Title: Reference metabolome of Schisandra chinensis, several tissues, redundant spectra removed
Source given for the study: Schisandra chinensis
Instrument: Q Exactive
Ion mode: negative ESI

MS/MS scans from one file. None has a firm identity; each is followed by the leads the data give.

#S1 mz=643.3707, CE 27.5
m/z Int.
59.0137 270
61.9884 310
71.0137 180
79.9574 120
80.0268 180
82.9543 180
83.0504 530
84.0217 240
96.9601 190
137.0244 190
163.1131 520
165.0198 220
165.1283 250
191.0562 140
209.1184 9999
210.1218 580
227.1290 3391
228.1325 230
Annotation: Small ions: 163.1131 C11H15O-, 83.0504 C5H7O-. Formula: undetermined. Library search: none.

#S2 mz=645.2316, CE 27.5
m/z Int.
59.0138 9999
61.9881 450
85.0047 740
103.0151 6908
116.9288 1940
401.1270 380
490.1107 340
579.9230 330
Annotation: Small ions: 59.0138 C2H3O2-. Formula: undetermined. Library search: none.

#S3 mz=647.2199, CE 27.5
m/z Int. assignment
59.0138 170
71.0139 130
85.0296 630 C4H5O2-
87.0089 140
93.0348 350
125.0246 250
127.0402 190
135.0450 160
137.0243 130
161.0248 290
173.0461 140
177.0188 130
179.0351 180
191.0562 9999 C7H11O6-
192.0595 420
289.0713 260
293.1253 150
353.0881 1070 C16H17O9-
Annotation: Ion C28H39O17-, likely [M-H]- of C28H40O17; structure open.
